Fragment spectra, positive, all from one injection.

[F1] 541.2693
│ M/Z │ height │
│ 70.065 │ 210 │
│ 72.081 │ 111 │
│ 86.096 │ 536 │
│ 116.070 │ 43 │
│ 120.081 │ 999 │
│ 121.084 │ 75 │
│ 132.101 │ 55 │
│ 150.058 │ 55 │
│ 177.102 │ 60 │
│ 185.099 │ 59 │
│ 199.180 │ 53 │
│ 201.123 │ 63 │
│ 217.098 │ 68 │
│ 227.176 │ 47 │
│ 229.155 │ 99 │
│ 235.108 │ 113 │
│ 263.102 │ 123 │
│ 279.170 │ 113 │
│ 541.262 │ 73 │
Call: By mass alone: 86.096 C5H12N+, 72.081 C4H10N+, 70.065 C4H8N+. Often a marker: 86.096 (leucine or isoleucine immonium), 70.065 (proline immonium); isomers are possible. No confident formula. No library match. Observed at 186 s.

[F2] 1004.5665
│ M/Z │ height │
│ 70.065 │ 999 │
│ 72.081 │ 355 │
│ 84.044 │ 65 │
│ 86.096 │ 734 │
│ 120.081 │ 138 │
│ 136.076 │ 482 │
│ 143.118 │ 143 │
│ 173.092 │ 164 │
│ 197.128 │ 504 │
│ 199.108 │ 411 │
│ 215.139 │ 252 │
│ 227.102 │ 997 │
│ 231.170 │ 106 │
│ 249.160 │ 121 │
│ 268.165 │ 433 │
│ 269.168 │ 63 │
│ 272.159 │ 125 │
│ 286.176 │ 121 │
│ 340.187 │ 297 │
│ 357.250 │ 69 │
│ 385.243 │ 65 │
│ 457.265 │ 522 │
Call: By mass alone: 173.092 C7H13N2O3+, 143.118 C7H15N2O+, 86.096 C5H12N+, 84.044 C4H6NO+, 72.081 C4H10N+, 70.065 C4H8N+. Often a marker: 86.096 (leucine or isoleucine immonium), 70.065 (proline immonium); isomers are possible. No confident formula. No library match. Observed at 176 s.

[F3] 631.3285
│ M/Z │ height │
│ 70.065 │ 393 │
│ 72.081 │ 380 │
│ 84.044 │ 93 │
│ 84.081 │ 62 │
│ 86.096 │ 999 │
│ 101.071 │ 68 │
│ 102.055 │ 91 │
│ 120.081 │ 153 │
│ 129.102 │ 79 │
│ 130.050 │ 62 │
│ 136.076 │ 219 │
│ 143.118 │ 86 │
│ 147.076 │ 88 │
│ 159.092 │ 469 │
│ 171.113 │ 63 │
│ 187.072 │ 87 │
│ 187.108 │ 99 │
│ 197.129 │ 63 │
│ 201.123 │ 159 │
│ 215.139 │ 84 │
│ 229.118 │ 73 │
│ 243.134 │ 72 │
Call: By mass alone: 159.092 C10H11N2+, 147.076 C5H11N2O3+, 143.118 C7H15N2O+, 130.050 C5H8NO3+, 102.055 C4H8NO2+, 101.071 C4H9N2O+, 86.096 C5H12N+, 84.081 C5H10N+, 84.044 C4H6NO+, 72.081 C4H10N+, 70.065 C4H8N+. Often a marker: 159.092 (tryptophan immonium), 86.096 (leucine or isoleucine immonium), 70.065 (proline immonium); isomers are possible. No confident formula. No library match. Observed at 142 s.

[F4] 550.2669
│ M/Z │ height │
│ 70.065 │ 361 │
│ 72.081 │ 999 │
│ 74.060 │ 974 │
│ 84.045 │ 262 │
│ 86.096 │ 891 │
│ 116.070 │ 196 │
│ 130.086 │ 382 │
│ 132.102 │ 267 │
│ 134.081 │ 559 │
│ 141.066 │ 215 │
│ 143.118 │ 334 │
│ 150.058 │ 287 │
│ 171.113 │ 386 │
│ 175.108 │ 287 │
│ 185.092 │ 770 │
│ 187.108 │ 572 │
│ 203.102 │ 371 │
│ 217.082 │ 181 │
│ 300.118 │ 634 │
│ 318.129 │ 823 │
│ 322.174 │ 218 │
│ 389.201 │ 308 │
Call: By mass alone: 141.066 C6H9N2O2+, 134.081 C5H12NO3+, 130.086 C6H12NO2+, 116.070 C5H10NO2+, 86.096 C5H12N+, 84.045 C4H6NO+, 74.060 C3H8NO+, 72.081 C4H10N+, 70.065 C4H8N+. Often a marker: 86.096 (leucine or isoleucine immonium), 84.045 (glutamate or glutamine fragment), 70.065 (proline immonium); isomers are possible. No confident formula. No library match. Observed at 68 s.

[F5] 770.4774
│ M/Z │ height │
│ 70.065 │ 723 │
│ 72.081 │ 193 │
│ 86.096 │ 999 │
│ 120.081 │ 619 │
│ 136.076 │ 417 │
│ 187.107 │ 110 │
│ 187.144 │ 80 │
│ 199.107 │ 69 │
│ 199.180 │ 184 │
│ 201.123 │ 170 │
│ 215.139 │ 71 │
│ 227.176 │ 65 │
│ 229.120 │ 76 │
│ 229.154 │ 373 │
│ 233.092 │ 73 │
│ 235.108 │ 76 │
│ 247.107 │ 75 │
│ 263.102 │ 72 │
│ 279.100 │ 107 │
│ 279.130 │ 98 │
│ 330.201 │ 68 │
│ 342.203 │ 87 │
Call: By mass alone: 86.096 C5H12N+, 72.081 C4H10N+, 70.065 C4H8N+. Often a marker: 86.096 (leucine or isoleucine immonium), 70.065 (proline immonium); isomers are possible. No confident formula. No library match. Observed at 179 s.

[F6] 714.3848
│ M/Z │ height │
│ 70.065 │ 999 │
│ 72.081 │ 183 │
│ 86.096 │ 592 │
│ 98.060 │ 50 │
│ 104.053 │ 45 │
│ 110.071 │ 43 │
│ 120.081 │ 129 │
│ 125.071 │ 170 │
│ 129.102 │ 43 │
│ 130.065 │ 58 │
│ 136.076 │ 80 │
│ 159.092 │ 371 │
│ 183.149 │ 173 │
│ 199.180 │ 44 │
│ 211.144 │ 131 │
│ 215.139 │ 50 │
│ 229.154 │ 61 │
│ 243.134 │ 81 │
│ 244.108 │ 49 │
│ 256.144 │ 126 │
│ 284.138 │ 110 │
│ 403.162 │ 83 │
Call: By mass alone: 159.092 C10H11N2+, 130.065 C9H8N+, 86.096 C5H12N+, 72.081 C4H10N+, 70.065 C4H8N+. Often a marker: 159.092 (tryptophan immonium), 86.096 (leucine or isoleucine immonium), 70.065 (proline immonium); isomers are possible. No confident formula. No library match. Observed at 184 s.

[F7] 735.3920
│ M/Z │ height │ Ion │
│ 70.065 │ 402 │ C4H8N+ │
│ 72.081 │ 162 │ C4H10N+ │
│ 84.045 │ 47 │ C4H6NO+ │
│ 84.081 │ 76 │ C5H10N+ │
│ 86.096 │ 704 │ C5H12N+ │
│ 118.086 │ 91 │ C5H12NO2+ │
│ 120.081 │ 999 │  │
│ 121.084 │ 72 │  │
│ 173.092 │ 47 │ C7H13N2O3+ │
│ 200.139 │ 40 │ C9H18N3O2+ │
│ 201.123 │ 519 │ C9H17N2O3+ │
│ 215.139 │ 142 │ C10H19N2O3+ │
│ 229.118 │ 308 │  │
│ 229.154 │ 101 │ C11H21N2O3+ │
│ 249.123 │ 145 │ C13H17N2O3+ │
│ 263.139 │ 102 │ C14H19N2O3+ │
│ 277.118 │ 332 │  │
│ 278.121 │ 40 │  │
│ 360.192 │ 84 │ C19H26N3O4+ │
│ 376.186 │ 121 │ C19H26N3O5+ │
│ 505.225 │ 46 │ C19H33N6O10+ │
Call: Ion C35H55N6O11+, likely [M+H]+ of C35H54N6O11; structure open. This scan alone may not settle the call. Observed at 203 s.

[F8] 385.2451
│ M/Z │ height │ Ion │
│ 70.065 │ 999 │ C4H8N+ │
│ 72.081 │ 400 │ C4H10N+ │
│ 74.060 │ 58 │ C3H8NO+ │
│ 84.044 │ 82 │ C4H6NO+ │
│ 84.081 │ 138 │ C5H10N+ │
│ 86.096 │ 373 │ C5H12N+ │
│ 102.055 │ 47 │ C4H8NO2+ │
│ 110.071 │ 155 │ C5H8N3+ │
│ 120.081 │ 78 │  │
│ 129.102 │ 91 │  │
│ 130.086 │ 42 │ C6H12NO2+ │
│ 136.076 │ 72 │  │
│ 143.118 │ 81 │ C7H15N2O+ │
│ 156.077 │ 55 │ C6H10N3O2+ │
│ 169.133 │ 53 │ C9H17N2O+ │
│ 171.113 │ 47 │ C8H15N2O2+ │
│ 173.092 │ 638 │ C7H13N2O3+ │
│ 174.096 │ 57 │  │
│ 185.165 │ 77 │ C10H21N2O+ │
│ 215.139 │ 912 │ C10H19N2O3+ │
│ 216.142 │ 103 │  │
Call: Ion C18H33N4O5+, likely [M+H]+ of C18H32N4O5; structure open. Observed at 82 s.

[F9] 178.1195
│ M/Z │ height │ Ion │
│ 58.066 │ 181 │ C3H8N+ │
│ 91.054 │ 119 │ C7H7+ │
│ 119.049 │ 467 │ C8H7O+ │
│ 120.052 │ 41 │  │
│ 147.044 │ 81 │  │
│ 178.123 │ 999 │ precursor │
Call: Ion C11H16NO+, likely [M+H]+ of C11H15NO; structure open. Observed at 201 s.

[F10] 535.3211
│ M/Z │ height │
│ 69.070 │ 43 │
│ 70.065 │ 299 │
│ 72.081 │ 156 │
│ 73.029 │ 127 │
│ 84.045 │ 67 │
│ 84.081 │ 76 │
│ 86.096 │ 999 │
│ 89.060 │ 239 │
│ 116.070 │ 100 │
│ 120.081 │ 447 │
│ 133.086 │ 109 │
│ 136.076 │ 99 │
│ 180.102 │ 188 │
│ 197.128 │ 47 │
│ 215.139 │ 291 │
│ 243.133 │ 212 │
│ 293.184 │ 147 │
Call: By mass alone: 116.070 C5H10NO2+, 89.060 C4H9O2+, 86.096 C5H12N+, 84.081 C5H10N+, 84.045 C4H6NO+, 73.029 C3H5O2+, 72.081 C4H10N+, 70.065 C4H8N+. Often a marker: 89.060 (polyethylene glycol unit), 86.096 (leucine or isoleucine immonium), 70.065 (proline immonium); isomers are possible. Candidate ion formulas, none certain: C25H47N2O10+ 0.16. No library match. Observed at 204 s.

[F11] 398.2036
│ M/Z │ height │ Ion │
│ 70.065 │ 72 │ C4H8N+ │
│ 72.081 │ 44 │ C4H10N+ │
│ 84.044 │ 59 │ C4H6NO+ │
│ 84.081 │ 90 │ C5H10N+ │
│ 86.097 │ 308 │ C5H12N+ │
│ 110.071 │ 999 │ C5H8N3+ │
│ 111.075 │ 57 │  │
│ 129.102 │ 76 │  │
│ 130.050 │ 51 │ C5H8NO3+ │
│ 132.102 │ 115 │ C6H14NO2+ │
│ 136.076 │ 155 │  │
│ 138.055 │ 78 │ C7H8NO2+ │
│ 138.066 │ 58 │ C6H8N3O+ │
│ 147.076 │ 62 │ C5H11N2O3+ │
│ 156.077 │ 469 │ C6H10N3O2+ │
│ 178.134 │ 92 │ C10H16N3+ │
│ 204.087 │ 76 │  │
│ 211.105 │ 79 │  │
│ 223.155 │ 273 │ C11H19N4O+ │
│ 251.150 │ 241 │  │
│ 380.193 │ 52 │ C17H26N5O5+ │
│ 398.204 │ 126 │ precursor │
Call: Ion C17H28N5O6+, likely [M+H]+ of C17H27N5O6; structure open. Observed at 22 s.
Ranked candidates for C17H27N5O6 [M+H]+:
CC(C)CC(NC(=O)C(N)Cc1cnc[nH]1)C(=O)NC(CCC(=O)O)C(=O)O 6%
CCC(C)C(NC(=O)C(N)Cc1cnc[nH]1)C(=O)NC(CCC(=O)O)C(=O)O 5%
something else 89%

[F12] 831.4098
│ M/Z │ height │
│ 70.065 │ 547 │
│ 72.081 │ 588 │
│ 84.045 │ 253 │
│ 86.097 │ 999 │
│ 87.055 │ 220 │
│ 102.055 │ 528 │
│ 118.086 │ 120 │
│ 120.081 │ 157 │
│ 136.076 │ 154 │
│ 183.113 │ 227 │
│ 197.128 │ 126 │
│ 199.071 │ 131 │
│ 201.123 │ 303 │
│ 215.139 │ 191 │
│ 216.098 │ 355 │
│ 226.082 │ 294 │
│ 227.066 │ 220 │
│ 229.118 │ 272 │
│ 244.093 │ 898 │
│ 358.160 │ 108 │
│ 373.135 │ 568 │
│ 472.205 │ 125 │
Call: By mass alone: 118.086 C5H12NO2+, 102.055 C4H8NO2+, 87.055 C3H7N2O+, 86.097 C5H12N+, 84.045 C4H6NO+, 72.081 C4H10N+, 70.065 C4H8N+. Often a marker: 86.097 (leucine or isoleucine immonium), 84.045 (glutamate or glutamine fragment), 70.065 (proline immonium); isomers are possible. No confident formula. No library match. Observed at 144 s.

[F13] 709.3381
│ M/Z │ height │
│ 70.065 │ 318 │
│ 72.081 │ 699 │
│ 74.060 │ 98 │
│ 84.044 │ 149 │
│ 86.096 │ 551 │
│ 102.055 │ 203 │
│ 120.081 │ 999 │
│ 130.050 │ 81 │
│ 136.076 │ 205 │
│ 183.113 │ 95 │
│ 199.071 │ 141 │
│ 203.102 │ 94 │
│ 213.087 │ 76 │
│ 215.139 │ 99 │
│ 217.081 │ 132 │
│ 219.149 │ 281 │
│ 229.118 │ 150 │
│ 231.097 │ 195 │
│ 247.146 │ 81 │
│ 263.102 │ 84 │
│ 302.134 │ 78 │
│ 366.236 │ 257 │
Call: By mass alone: 130.050 C5H8NO3+, 102.055 C4H8NO2+, 86.096 C5H12N+, 84.044 C4H6NO+, 74.060 C3H8NO+, 72.081 C4H10N+, 70.065 C4H8N+. Often a marker: 86.096 (leucine or isoleucine immonium), 70.065 (proline immonium); isomers are possible. Candidate ion formulas, none certain: C31H53N2O16+ 0.19. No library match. Observed at 139 s.

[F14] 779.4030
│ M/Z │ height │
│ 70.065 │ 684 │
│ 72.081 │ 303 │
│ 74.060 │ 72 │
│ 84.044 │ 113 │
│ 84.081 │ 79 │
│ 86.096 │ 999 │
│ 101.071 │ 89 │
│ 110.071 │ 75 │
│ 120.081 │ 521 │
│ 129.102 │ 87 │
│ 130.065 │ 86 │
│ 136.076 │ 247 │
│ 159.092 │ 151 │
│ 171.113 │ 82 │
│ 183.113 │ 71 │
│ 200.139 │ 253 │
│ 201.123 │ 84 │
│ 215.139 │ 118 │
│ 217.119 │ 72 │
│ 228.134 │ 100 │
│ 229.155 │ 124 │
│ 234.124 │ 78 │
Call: By mass alone: 159.092 C10H11N2+, 130.065 C9H8N+, 101.071 C4H9N2O+, 86.096 C5H12N+, 84.081 C5H10N+, 84.044 C4H6NO+, 74.060 C3H8NO+, 72.081 C4H10N+, 70.065 C4H8N+. Often a marker: 159.092 (tryptophan immonium), 86.096 (leucine or isoleucine immonium), 70.065 (proline immonium); isomers are possible. No confident formula. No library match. Observed at 160 s.

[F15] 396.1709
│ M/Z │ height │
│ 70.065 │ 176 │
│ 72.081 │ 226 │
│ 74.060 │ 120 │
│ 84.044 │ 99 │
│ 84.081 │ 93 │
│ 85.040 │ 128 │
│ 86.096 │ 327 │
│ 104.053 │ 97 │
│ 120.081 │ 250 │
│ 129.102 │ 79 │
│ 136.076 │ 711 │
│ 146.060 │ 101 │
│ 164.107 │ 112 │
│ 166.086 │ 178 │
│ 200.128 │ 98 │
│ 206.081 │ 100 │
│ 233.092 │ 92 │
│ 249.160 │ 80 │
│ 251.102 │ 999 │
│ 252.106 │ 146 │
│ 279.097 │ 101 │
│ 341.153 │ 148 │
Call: By mass alone: 86.096 C5H12N+, 85.040 C3H5N2O+, 84.081 C5H10N+, 84.044 C4H6NO+, 74.060 C3H8NO+, 72.081 C4H10N+, 70.065 C4H8N+. Often a marker: 86.096 (leucine or isoleucine immonium), 70.065 (proline immonium); isomers are possible. No confident formula. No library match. Observed at 93 s.

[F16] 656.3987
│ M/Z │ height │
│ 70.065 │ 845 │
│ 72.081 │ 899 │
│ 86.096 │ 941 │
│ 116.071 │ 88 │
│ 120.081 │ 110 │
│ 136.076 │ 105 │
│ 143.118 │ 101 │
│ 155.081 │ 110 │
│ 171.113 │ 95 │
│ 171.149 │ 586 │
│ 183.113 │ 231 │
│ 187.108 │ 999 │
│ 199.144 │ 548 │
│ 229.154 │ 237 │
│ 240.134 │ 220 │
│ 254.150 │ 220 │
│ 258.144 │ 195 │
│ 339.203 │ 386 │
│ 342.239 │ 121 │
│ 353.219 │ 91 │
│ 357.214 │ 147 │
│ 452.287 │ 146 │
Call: By mass alone: 116.071 C5H10NO2+, 86.096 C5H12N+, 72.081 C4H10N+, 70.065 C4H8N+. Often a marker: 86.096 (leucine or isoleucine immonium), 70.065 (proline immonium); isomers are possible. No confident formula. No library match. Observed at 130 s.

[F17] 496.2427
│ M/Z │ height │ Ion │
│ 70.065 │ 536 │ C4H8N+ │
│ 72.081 │ 736 │ C4H10N+ │
│ 74.060 │ 201 │ C3H8NO+ │
│ 84.044 │ 212 │ C4H6NO+ │
│ 84.081 │ 185 │ C5H10N+ │
│ 86.096 │ 662 │ C5H12N+ │
│ 87.055 │ 126 │ C3H7N2O+ │
│ 102.055 │ 224 │ C4H8NO2+ │
│ 110.071 │ 641 │ C5H8N3+ │
│ 120.081 │ 775 │  │
│ 129.102 │ 235 │  │
│ 136.076 │ 999 │  │
│ 150.091 │ 211 │ C9H12NO+ │
│ 166.086 │ 184 │ C9H12NO2+ │
│ 182.081 │ 138 │ C9H12NO3+ │
│ 187.107 │ 126 │ C8H15N2O3+ │
│ 189.087 │ 154 │ C7H13N2O4+ │
│ 201.123 │ 220 │ C9H17N2O3+ │
│ 217.082 │ 260 │ C8H13N2O5+ │
│ 231.171 │ 194 │ C11H23N2O3+ │
│ 267.108 │ 127 │  │
│ 309.180 │ 301 │ C16H25N2O4+ │
Call: Ion formula probably C19H38N5O8S+. This ion alone may not settle the call. Observed at 89 s.

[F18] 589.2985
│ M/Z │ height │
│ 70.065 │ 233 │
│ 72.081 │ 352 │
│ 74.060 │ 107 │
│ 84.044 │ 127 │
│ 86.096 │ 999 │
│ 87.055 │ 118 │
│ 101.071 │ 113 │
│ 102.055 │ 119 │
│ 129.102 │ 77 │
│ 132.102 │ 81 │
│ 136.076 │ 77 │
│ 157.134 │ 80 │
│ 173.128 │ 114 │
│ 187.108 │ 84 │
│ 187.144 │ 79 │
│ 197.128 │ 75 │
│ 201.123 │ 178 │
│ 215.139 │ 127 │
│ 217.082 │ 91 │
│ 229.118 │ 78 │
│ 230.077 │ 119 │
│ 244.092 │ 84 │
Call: By mass alone: 157.134 C8H17N2O+, 102.055 C4H8NO2+, 101.071 C4H9N2O+, 87.055 C3H7N2O+, 86.096 C5H12N+, 84.044 C4H6NO+, 74.060 C3H8NO+, 72.081 C4H10N+, 70.065 C4H8N+. Often a marker: 86.096 (leucine or isoleucine immonium), 70.065 (proline immonium); isomers are possible. No confident formula. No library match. Observed at 119 s.

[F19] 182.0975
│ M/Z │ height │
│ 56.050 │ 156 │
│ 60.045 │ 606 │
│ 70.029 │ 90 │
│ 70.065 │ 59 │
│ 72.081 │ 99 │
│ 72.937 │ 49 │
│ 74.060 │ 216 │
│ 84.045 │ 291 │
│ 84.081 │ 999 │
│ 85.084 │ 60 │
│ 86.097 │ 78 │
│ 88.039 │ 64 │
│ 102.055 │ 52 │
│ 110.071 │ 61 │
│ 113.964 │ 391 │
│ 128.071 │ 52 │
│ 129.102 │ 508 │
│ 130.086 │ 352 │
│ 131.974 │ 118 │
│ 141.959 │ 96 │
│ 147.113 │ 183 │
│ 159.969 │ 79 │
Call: By mass alone: 86.097 C5H12N+, 74.060 C3H8NO+, 72.081 C4H10N+, 60.045 C2H6NO+. No confident formula. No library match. Observed at 14 s.

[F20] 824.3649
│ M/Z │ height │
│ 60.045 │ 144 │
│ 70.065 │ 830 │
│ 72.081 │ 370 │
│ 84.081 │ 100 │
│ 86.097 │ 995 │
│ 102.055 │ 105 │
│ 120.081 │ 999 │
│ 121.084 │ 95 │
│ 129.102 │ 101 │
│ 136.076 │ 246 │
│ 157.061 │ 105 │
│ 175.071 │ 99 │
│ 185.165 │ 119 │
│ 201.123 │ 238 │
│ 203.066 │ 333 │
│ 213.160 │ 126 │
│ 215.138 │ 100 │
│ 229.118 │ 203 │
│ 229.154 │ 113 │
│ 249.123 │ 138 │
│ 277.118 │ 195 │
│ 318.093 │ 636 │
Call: By mass alone: 157.061 C6H9N2O3+, 102.055 C4H8NO2+, 86.097 C5H12N+, 84.081 C5H10N+, 72.081 C4H10N+, 70.065 C4H8N+, 60.045 C2H6NO+. Often a marker: 86.097 (leucine or isoleucine immonium), 70.065 (proline immonium); isomers are possible. No confident formula. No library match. Observed at 173 s.

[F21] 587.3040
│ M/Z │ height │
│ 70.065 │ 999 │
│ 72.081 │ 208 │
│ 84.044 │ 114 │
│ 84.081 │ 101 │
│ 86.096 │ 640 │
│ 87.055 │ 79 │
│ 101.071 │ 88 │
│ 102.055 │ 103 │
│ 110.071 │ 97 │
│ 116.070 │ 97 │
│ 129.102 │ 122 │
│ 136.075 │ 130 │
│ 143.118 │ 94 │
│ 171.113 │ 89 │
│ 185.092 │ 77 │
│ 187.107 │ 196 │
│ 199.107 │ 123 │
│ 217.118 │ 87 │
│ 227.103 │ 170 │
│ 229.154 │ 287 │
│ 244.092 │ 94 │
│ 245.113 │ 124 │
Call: By mass alone: 116.070 C5H10NO2+, 102.055 C4H8NO2+, 101.071 C4H9N2O+, 87.055 C3H7N2O+, 86.096 C5H12N+, 84.081 C5H10N+, 84.044 C4H6NO+, 72.081 C4H10N+, 70.065 C4H8N+. Often a marker: 86.096 (leucine or isoleucine immonium), 70.065 (proline immonium); isomers are possible. No confident formula. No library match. Observed at 108 s.

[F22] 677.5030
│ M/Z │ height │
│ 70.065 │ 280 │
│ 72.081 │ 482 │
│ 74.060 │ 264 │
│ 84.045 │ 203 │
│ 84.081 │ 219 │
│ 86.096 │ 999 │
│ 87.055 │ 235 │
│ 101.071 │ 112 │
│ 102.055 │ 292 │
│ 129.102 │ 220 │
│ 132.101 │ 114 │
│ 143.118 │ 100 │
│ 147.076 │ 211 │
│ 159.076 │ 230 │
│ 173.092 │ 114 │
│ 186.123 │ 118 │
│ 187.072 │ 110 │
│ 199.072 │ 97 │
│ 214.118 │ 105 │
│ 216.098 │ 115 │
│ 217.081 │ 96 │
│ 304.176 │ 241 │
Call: By mass alone: 173.092 C7H13N2O3+, 159.076 C6H11N2O3+, 147.076 C5H11N2O3+, 102.055 C4H8NO2+, 101.071 C4H9N2O+, 87.055 C3H7N2O+, 86.096 C5H12N+, 84.081 C5H10N+, 84.045 C4H6NO+, 74.060 C3H8NO+, 72.081 C4H10N+, 70.065 C4H8N+. Often a marker: 86.096 (leucine or isoleucine immonium), 84.081 (lysine or pipecolate immonium), 84.045 (glutamate or glutamine fragment); isomers are possible. No confident formula. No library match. Observed at 54 s.

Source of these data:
Organism or sample type: Mus musculus
Mass spectrometer: Q Exactive
Study design: Male C57BL/6N mice were exposed to five days of sleep disruption followed by recovery sleep, and fecal metabolomes were compared with control mice at baseline and at days 2 and 4 of recovery. The study asks whether sleep disruption changes the fecal metabolome and microbiome.
Method: C18 UHPLC, Q Exactive, positive mode
Material: feces
Strain: C57BL/6N
Project: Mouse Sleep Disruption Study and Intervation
Tags: Sleep Disruption
